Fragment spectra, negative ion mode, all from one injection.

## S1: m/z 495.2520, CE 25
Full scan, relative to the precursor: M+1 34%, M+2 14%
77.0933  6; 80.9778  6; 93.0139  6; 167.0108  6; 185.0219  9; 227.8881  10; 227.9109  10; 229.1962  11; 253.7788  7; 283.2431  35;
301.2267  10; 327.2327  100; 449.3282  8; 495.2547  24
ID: Best ion formula, uncertain: C26H40O7P-. This ion alone may not settle the call. Elutes at 1.5 min.
Peak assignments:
  167.0108 = C4H8O5P-
  185.0219 = C4H10O6P-
  229.1962 = C17H25-
  283.2431 = C21H31-
  327.2327 = C22H31O2- loss of C4H9O5P
  495.2547 = precursor

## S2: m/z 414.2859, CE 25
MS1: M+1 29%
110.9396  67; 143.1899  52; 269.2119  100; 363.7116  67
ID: Best ion formula, uncertain: C22H40NO6-. Much of the strong signal is not assigned to this ion. Elutes at 1.5 min.

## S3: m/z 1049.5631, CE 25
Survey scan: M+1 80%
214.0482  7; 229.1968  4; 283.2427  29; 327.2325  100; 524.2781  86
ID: Best ion formula, uncertain: C54H87N2O14P2-. Likely class: Glycerophospholipids. Elutes at 1.5 min.
Peak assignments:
  214.0482 = C5H13NO6P-
  229.1968 = C17H25-

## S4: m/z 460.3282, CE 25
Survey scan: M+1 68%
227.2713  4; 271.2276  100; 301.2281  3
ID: No confident match or formula. Elutes at 1.6 min.

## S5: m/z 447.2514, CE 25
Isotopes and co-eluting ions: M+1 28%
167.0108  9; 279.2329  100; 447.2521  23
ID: Tentatively CCCCCC=CCC=CCCCCCCCC(=O)OCC(O)COP(=O)(O)OC or a related isomer (C22H41O7P, [M-H]-). Likely class: Glycerophospholipids. Elutes at 1.6 min.
Peak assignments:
  167.0108 = C4H8O5P-
  279.2329 = C18H31O2- loss of C4H9O5P
  447.2521 = precursor
Chance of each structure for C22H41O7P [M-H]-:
  56% CCCCCC=CCC=CCCCCCCCC(=O)OCC(O)COP(=O)(O)OC
  6% CCCCCC=CCC=CCCCCCCCC(=O)OC(CO)COP(=O)(O)OC (in silico)
  38% other

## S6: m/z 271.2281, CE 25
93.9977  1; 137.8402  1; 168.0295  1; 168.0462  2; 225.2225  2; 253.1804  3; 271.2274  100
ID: Best ion formula, uncertain: C16H31O3-. Elutes at 1.6 min.

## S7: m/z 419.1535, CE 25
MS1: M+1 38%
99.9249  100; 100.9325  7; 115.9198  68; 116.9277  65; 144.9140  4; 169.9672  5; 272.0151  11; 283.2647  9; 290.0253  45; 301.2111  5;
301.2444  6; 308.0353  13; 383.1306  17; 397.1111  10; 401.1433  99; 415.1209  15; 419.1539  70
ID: Mass differences fit H2O to 401.1433, 2 H2O to 383.1306. Elutes at 1.6 min.

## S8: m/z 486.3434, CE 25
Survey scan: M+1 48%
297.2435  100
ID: Best ion formula, uncertain: C26H48NO7-. Elutes at 1.7 min.
Peak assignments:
  297.2435 = C18H33O3- loss of C8H15NO4

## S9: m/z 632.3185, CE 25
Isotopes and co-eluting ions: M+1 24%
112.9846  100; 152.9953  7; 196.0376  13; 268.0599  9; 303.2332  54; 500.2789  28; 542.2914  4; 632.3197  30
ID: Best ion formula, uncertain: C28H52NNaO11P-. This ion alone may not settle the call. Elutes at 1.7 min.
Peak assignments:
  112.9846 = C2H2NaO4-
  303.2332 = C20H31O2-
  500.2789 = C25H43NO7P- loss of C3H9NaO4
  632.3197 = precursor

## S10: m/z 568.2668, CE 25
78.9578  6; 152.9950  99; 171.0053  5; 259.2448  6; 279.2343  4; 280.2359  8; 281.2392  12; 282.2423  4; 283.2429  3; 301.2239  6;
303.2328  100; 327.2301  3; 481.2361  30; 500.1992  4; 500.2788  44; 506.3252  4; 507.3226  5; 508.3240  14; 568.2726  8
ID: Probably LPS 22:6, C28H44NO9P, as [M-H]-. Elutes at 1.7 min.
Peak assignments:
  152.9950 = C3H6O5P-
  171.0053 = C3H8O6P-
  303.2328 = C20H31O2-
  481.2361 = C25H38O7P- loss of C3H5NO2
  568.2726 = precursor

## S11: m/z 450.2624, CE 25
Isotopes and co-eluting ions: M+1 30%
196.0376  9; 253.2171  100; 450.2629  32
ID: A weak lead: LPE 16:1, C21H42NO7P, [M-H]-. Elutes at 1.7 min.
Peak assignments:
  196.0376 = C5H11NO5P-
  253.2171 = C16H29O2- loss of C5H12NO5P
  450.2629 = precursor

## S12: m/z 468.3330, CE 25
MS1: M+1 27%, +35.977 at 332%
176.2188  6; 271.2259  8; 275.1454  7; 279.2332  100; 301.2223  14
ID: Best ion formula, uncertain: C26H46NO6-. Likely class: Fatty Acyls. Elutes at 1.8 min.
Peak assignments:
  279.2332 = C18H31O2- loss of C8H15NO4

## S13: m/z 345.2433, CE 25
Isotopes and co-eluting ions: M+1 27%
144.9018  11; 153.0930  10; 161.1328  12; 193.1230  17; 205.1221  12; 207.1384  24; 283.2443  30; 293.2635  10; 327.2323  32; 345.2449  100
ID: A weak lead: FA 22:5;O, C22H34O3, [M-H]-. Elutes at 1.8 min.
Peak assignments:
  153.0930 = C9H13O2- loss of C13H20O
  161.1328 = C12H17- loss of C10H16O3
  193.1230 = C12H17O2- loss of C10H16O
  207.1384 = C13H19O2- loss of C9H14O
  327.2323 = C22H31O2- loss of H2O
  345.2449 = precursor

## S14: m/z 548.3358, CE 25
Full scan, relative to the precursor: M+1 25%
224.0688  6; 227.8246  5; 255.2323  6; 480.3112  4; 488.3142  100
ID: Best ion formula, uncertain: C27H51NO8P-. Elutes at 1.9 min.
Peak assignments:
  224.0688 = C7H15NO5P-
  255.2323 = C16H31O2-
  488.3142 = C25H47NO6P- loss of C2H4O2

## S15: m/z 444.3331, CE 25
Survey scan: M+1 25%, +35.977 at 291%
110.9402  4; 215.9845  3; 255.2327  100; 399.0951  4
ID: Composition C24H46NO6-; not identified further. Elutes at 1.9 min.
Peak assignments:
  255.2327 = C16H31O2- loss of C8H15NO4

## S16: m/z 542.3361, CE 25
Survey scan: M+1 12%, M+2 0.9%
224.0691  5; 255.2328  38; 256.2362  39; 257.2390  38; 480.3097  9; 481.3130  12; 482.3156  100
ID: Best ion formula, uncertain: C25H51NO9P-. What was isolated is the M+2 isotope of that ion. Elutes at 2.0 min.

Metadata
Species: Mus musculus
Acquired on: Thermo Q Exactive Plus Orbitrap
Material: liver
Time: 3 h NAC
Treatment: 24 h fasting then N-acetylcysteine
Method: negative mode, reversed phase C18
Genotype: wild type
Sample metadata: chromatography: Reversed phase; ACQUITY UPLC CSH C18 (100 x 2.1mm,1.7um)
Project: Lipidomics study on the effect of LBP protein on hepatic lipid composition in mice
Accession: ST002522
